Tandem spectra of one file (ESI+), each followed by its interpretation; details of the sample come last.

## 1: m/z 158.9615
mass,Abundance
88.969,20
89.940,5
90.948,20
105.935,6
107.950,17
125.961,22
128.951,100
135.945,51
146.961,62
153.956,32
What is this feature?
Reads as inorganic or metal-containing ion. Eluted at 31 s.

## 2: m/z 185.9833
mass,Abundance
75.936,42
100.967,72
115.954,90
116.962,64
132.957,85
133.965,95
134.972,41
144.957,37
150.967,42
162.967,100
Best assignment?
Reads as inorganic or metal-containing ion. Eluted at 34 s.

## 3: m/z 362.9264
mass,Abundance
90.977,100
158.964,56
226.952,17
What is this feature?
Reads as salt cluster ion (C5H5O10Na6+). Eluted at 36 s.

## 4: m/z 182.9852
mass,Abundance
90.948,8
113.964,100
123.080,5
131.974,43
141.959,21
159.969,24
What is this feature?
Reads as inorganic or metal-containing ion. Eluted at 42 s.

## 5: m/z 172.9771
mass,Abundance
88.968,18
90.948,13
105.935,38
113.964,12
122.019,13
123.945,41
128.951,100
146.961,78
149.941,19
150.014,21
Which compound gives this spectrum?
Reads as inorganic or metal-containing ion. Eluted at 49 s.

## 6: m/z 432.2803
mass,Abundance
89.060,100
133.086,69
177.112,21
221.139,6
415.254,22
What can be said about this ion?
Losses from the precursor: NH3 to 415.254. Likely Nonaethylene glycol, OCCOCCOCCOCCOCCOCCOCCOCCOCCO (C18H38O10, [M+NH4]+). Eluted at 174 s.
Candidates for C18H38O10 [M+NH4]+, with the chance of each: Nonaethylene glycol, OCCOCCOCCOCCOCCOCCOCCOCCOCCO, p=0.88; none of these, p=0.12

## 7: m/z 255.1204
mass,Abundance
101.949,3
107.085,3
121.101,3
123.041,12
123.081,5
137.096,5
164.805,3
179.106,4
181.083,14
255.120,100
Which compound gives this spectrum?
Ion formula probably C11H20NaO5+. This scan alone may not settle the call. Eluted at 199 s.

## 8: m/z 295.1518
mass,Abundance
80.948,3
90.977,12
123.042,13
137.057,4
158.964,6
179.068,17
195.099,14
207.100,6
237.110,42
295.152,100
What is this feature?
Ion formula probably C14H24NaO5+. Eluted at 201 s.

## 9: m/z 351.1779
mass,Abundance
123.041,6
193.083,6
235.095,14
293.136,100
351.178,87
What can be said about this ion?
Ion C17H28NaO6+, likely [M+Na]+ of C17H28O6; structure open. Eluted at 202 s.

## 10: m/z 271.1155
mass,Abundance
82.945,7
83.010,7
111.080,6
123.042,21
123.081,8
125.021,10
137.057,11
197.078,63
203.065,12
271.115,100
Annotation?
Ion formula probably C11H20NaO6+. Eluted at 211 s.

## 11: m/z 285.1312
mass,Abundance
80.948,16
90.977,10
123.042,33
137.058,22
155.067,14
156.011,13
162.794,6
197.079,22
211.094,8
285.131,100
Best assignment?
Ion formula probably C12H22NaO6+. Eluted at 213 s.

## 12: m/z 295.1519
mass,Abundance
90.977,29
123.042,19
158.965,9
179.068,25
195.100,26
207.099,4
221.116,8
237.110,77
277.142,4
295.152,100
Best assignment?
Ion formula probably C14H24NaO5+. Eluted at 222 s.

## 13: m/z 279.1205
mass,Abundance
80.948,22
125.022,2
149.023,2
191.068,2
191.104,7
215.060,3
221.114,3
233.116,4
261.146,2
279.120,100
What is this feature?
Losses from the precursor: CH2O2 to 233.116. No formula scored well. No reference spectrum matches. Eluted at 222 s.

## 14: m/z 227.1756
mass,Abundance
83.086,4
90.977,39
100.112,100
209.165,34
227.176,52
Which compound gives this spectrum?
Losses from the precursor: H2O to 209.165. Ion C12H23N2O2+, likely [M+H]+ of C12H22N2O2; structure open. Eluted at 229 s.
Candidates for C12H22N2O2 [M+H]+, with the chance of each: 1,8-diazacyclotetradecane-2,7-dione, O=C1CCCCC(=O)NCCCCCCN1, p=0.62; none of these, p=0.38

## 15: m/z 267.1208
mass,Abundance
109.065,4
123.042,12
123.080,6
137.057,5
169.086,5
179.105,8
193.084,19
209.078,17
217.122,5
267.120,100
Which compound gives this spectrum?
Ion C12H20NaO5+, likely [M+Na]+ of C12H20O5; structure open. Eluted at 238 s.

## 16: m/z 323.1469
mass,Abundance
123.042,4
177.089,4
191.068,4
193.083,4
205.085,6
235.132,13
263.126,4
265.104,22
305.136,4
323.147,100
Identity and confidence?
Losses from the precursor: H2O to 305.136, C2H4O2 to 263.126, C6H10O4 to 177.089. Ion C15H24NaO6+, likely [M+Na]+ of C15H24O6; structure open. Eluted at 240 s.

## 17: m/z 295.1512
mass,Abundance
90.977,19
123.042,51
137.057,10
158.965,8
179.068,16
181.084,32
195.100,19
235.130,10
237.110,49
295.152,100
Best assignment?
Losses from the precursor: C2H4O2 to 235.130. Ion C14H24NaO5+, likely [M+Na]+ of C14H24O5; structure open. Eluted at 243 s.

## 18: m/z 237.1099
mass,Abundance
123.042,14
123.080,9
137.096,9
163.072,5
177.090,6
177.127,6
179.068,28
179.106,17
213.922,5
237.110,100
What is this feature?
Ion C11H18NaO4+, likely [M+Na]+ of C11H18O4; structure open. Eluted at 245 s.

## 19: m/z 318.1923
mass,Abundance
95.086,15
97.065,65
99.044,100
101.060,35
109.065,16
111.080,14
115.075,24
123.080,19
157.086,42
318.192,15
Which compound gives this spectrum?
Ion C15H28NO6+, likely [M+NH4]+ of C15H24O6; structure open. Eluted at 254 s.
Candidates for C15H24O6 [M+NH4]+, with the chance of each: CC=COC1C(C2COC(C)(C)O2)OC2OC(C)(C)OC21, p=0.11; none of these, p=0.89

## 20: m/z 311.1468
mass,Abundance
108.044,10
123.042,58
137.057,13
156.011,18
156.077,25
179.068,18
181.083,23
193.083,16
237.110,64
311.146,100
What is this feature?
Ion C14H24NaO6+, likely [M+Na]+ of C14H24O6; structure open. Eluted at 257 s.

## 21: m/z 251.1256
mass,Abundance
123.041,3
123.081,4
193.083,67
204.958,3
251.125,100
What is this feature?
Ion C12H20NaO4+, likely [M+Na]+ of C12H20O4; structure open. Eluted at 259 s.

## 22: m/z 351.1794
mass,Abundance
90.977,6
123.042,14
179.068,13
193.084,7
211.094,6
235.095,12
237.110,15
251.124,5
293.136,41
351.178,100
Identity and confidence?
Ion C17H28NaO6+, likely [M+Na]+ of C17H28O6; structure open. Eluted at 262 s.

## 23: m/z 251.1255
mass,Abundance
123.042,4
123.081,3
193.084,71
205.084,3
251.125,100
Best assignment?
Ion C12H20NaO4+, likely [M+Na]+ of C12H20O4; structure open. Eluted at 280 s.

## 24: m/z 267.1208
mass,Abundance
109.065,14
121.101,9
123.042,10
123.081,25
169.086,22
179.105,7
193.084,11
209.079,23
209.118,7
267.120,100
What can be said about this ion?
Ion C12H20NaO5+, likely [M+Na]+ of C12H20O5; structure open. Eluted at 281 s.

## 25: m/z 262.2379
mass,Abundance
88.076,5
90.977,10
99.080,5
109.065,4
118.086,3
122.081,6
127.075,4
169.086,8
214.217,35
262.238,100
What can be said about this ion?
Ion formula probably C14H32NO3+. Eluted at 284 s.
Candidates for C14H32NO3 [M]+, with the chance of each: CCCCCCCCCC[N+](O)(CCO)CCO (in silico), p=0.14; none of these, p=0.86

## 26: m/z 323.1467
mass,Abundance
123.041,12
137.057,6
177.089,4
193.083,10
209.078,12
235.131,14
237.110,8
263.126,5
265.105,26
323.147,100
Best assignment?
Losses from the precursor: C2H4O2 to 263.126, C6H10O4 to 177.089. Ion C15H24NaO6+, likely [M+Na]+ of C15H24O6; structure open. Eluted at 292 s.

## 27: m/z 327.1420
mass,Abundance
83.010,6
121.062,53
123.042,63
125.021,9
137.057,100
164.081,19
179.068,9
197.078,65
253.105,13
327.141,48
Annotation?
Ion C14H24NaO7+, likely [M+Na]+ of C14H24O7; structure open. Eluted at 295 s.

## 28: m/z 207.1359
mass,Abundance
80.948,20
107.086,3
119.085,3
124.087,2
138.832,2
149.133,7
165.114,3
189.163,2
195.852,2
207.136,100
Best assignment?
Fragments with one fitting formula: 165.114 C8H13N4+, 124.087 C6H10N3+, 119.085 C9H11+. No formula scored well. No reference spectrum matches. Eluted at 295 s.

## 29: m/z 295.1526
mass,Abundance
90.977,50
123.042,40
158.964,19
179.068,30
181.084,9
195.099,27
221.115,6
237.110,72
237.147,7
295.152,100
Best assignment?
Ion formula probably C14H24NaO5+. Eluted at 301 s.

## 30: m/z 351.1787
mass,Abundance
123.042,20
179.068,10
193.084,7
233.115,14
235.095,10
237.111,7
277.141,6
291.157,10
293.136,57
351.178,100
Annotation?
Losses from the precursor: C2H4O2 to 291.157. Ion C17H28NaO6+, likely [M+Na]+ of C17H28O6; structure open. Eluted at 301 s.

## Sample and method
Instrument: Q Exactive
Run type: blank
Data set: Coral Organelles
